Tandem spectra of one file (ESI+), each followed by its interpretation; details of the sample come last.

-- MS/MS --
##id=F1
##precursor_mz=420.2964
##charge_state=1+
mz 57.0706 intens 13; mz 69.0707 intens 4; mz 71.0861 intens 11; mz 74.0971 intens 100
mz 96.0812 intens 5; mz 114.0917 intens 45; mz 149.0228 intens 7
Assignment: Formula candidates: C21H42NO7+ (61% of fragment height); C22H46NO2S2+ (61% of fragment height). If C21H42NO7+: peaks explained: 149.0228 C8H5O3+, 71.0861 C5H11+, 69.0707 C5H9+, 57.0706 C4H9+. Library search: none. tR 348 s.

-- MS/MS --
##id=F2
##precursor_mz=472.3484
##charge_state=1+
mz 59.0498 intens 23 "C3H7O+"; mz 70.0658 intens 6; mz 74.0971 intens 30; mz 84.0813 intens 15
mz 85.0653 intens 7 "C5H9O+"; mz 89.0602 intens 19 "C4H9O2+"; mz 102.0919 intens 7; mz 112.0760 intens 16
mz 114.0917 intens 100; mz 129.0911 intens 7 "C7H13O2+"; mz 146.1177 intens 11; mz 198.1493 intens 6 "C11H20NO2+"
mz 242.1746 intens 6; mz 258.1701 intens 21 "C13H24NO4+"; mz 275.1968 intens 14; mz 370.2710 intens 6
mz 371.2543 intens 18; mz 388.2806 intens 16
Assignment: Ion formula probably C22H50NO9+. This scan alone may not settle the call. Confidence 0.74. tR 349 s.

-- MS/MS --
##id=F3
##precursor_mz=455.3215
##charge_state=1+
mz 57.0343 intens 4 "C3H5O+"; mz 57.0707 intens 8 "C4H9+"; mz 59.0499 intens 100 "C3H7O+"; mz 74.0970 intens 52
mz 75.1005 intens 8; mz 89.0602 intens 70 "C4H9O2+"; mz 103.0759 intens 15 "C5H11O2+"; mz 114.0916 intens 33
mz 115.0948 intens 6; mz 117.0914 intens 10 "C6H13O2+"; mz 147.1020 intens 7 "C7H15O3+"; mz 149.0969 intens 4 "C10H13O+"
Assignment: Ion C22H47O9+, likely [M+H]+ of C22H46O9; structure open. Class: Organooxygen compounds. Confidence 0.74. tR 349 s.

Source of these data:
Source given for the study: environmental samples
Instrument: Q Exactive HF
Preparation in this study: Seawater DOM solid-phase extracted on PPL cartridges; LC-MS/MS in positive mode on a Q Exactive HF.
Setting: ocean cast 12
Material: seawater dissolved organic matter
Method: LC-MS/MS positive mode, Q Exactive HF
Extract: PPL solid-phase extraction
Study: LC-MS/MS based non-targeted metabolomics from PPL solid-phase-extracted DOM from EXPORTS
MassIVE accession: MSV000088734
